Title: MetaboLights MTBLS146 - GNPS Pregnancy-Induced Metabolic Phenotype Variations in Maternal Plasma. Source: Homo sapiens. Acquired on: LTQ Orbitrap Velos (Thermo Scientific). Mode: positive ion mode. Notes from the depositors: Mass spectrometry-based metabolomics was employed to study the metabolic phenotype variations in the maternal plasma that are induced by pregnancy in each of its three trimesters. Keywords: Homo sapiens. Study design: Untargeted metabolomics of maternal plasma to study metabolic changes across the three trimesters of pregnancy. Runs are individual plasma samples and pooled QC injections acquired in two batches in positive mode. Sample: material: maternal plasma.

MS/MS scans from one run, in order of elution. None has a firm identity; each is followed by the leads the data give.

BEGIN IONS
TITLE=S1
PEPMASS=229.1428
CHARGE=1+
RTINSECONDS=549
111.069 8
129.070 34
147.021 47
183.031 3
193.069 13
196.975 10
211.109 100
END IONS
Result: Ion formula probably C12H21O4+. This scan alone may not settle the call. Much of the strong signal is not assigned to this ion.

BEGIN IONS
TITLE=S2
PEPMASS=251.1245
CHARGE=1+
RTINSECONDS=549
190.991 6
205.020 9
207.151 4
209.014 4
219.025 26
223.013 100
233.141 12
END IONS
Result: Composition C12H20NaO4+; not identified further. This ion alone may not settle the call. Much of the strong signal is not assigned to this ion.

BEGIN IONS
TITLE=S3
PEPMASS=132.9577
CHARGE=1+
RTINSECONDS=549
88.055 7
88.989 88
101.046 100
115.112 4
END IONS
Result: Likely inorganic or metal-containing ion. This scan alone may not settle the call. Confidence 0.73.

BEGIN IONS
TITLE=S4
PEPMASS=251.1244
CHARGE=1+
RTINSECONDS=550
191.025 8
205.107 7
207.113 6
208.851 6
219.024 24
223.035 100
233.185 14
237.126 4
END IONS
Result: Ion formula probably C12H20NaO4+. This ion alone may not settle the call. Much of the strong signal is not assigned to this ion.

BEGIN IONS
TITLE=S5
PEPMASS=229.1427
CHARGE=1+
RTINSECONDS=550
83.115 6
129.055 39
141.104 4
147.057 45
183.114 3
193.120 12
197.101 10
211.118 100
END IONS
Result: Composition C12H21O4+; not identified further. This scan alone may not settle the call. Much of the strong signal is not assigned to this ion.

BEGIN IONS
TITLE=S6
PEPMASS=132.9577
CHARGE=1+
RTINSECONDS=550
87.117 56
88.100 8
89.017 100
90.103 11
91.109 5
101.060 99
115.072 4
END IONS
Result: Likely inorganic or metal-containing ion. This scan alone may not settle the call. Confidence 0.78.

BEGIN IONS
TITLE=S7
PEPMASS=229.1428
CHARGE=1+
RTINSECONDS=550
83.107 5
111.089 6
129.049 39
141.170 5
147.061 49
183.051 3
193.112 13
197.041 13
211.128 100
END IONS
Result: Ion formula probably C12H21O4+. This scan alone may not settle the call. Much of the strong signal is not assigned to this ion.

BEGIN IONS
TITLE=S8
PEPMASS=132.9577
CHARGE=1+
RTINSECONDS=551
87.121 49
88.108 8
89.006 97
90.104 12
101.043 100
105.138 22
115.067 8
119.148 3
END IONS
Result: Likely inorganic or metal-containing ion. This scan alone may not settle the call. Confidence 0.71.

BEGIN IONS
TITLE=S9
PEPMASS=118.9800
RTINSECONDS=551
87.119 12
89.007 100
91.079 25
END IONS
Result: Likely inorganic or metal-containing ion. This scan alone may not settle the call. Confidence 0.78.

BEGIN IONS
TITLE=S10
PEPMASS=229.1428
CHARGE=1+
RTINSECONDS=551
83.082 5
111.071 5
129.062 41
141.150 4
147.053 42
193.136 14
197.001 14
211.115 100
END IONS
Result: Composition C12H21O4+; not identified further. This scan alone may not settle the call. Much of the strong signal is not assigned to this ion.

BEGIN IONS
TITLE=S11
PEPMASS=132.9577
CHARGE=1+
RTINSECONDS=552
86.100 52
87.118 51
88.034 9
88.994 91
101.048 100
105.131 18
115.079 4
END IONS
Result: Likely inorganic or metal-containing ion. This scan alone may not settle the call. Confidence 0.67.

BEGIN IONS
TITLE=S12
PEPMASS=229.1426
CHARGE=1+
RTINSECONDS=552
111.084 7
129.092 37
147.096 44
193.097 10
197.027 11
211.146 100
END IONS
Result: Ion formula probably C12H21O4+. This scan alone may not settle the call. Much of the strong signal is not assigned to this ion.

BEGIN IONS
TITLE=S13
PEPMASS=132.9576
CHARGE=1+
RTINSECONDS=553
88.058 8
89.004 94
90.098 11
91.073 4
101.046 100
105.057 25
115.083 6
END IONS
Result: Likely inorganic or metal-containing ion. This scan alone may not settle the call. Confidence 0.74.

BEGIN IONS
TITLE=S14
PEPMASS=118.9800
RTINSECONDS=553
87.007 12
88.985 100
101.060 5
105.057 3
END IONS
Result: Likely inorganic or metal-containing ion. This scan alone may not settle the call. Confidence 0.78.

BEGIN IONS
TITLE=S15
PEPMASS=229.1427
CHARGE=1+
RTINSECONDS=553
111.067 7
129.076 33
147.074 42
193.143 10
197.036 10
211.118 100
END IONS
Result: Ion formula probably C12H21O4+. This scan alone may not settle the call. Much of the strong signal is not assigned to this ion.

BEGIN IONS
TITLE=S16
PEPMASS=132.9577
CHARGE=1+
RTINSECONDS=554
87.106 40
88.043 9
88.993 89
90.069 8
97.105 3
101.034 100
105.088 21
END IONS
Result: Likely inorganic or metal-containing ion. This scan alone may not settle the call. Confidence 0.75.

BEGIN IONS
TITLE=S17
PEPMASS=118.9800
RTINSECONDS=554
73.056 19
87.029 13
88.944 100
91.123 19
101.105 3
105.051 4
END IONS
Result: Likely inorganic or metal-containing ion. This scan alone may not settle the call. Confidence 0.78.

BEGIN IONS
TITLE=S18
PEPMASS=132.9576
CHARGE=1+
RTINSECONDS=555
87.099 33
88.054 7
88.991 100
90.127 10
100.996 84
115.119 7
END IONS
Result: Likely inorganic or metal-containing ion. This scan alone may not settle the call. Confidence 0.70.

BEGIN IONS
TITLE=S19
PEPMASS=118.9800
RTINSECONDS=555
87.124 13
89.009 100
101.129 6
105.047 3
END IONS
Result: Likely inorganic or metal-containing ion. This scan alone may not settle the call. Confidence 0.78.

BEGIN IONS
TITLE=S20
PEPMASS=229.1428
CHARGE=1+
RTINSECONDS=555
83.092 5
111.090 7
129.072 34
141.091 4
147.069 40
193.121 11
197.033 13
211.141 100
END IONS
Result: Composition C12H21O4+; not identified further. This scan alone may not settle the call. Much of the strong signal is not assigned to this ion.

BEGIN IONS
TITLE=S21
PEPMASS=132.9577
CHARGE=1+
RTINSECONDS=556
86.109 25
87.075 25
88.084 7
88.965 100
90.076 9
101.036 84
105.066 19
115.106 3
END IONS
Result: Likely inorganic or metal-containing ion. This scan alone may not settle the call. Confidence 0.71.

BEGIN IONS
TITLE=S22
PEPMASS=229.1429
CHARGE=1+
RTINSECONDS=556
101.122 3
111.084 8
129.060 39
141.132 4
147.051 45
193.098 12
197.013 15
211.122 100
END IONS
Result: Ion formula probably C12H21O4+. This scan alone may not settle the call. Much of the strong signal is not assigned to this ion.

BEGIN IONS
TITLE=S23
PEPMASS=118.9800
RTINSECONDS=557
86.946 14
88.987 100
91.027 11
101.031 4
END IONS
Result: Likely inorganic or metal-containing ion. Confidence 0.80.

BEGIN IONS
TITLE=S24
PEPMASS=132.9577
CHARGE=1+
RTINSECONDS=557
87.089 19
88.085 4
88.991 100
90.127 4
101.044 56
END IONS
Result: Likely inorganic or metal-containing ion. This scan alone may not settle the call. Confidence 0.76.

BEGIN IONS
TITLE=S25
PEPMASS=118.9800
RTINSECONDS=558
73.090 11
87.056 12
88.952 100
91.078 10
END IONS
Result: Likely inorganic or metal-containing ion. This scan alone may not settle the call. Confidence 0.78.

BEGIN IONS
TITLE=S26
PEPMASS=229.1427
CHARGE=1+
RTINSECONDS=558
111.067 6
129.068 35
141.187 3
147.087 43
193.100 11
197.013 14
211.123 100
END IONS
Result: Ion formula probably C12H21O4+. This scan alone may not settle the call. Much of the strong signal is not assigned to this ion.

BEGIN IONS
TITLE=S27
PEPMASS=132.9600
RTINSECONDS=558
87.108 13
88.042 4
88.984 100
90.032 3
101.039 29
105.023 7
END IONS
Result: Likely inorganic or metal-containing ion. This scan alone may not settle the call. Confidence 0.78.

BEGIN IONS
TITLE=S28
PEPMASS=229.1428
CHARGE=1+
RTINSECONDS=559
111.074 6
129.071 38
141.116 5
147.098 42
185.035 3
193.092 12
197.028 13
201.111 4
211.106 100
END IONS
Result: Composition C12H21O4+; not identified further. This scan alone may not settle the call. Much of the strong signal is not assigned to this ion.

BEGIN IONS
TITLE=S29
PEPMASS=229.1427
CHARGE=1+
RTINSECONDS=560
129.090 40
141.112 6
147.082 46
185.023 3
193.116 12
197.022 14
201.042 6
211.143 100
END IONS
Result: Likely formula C12H20O4 ([M+H]+, ion C12H21O4+). Much of the strong signal is not assigned to this ion.
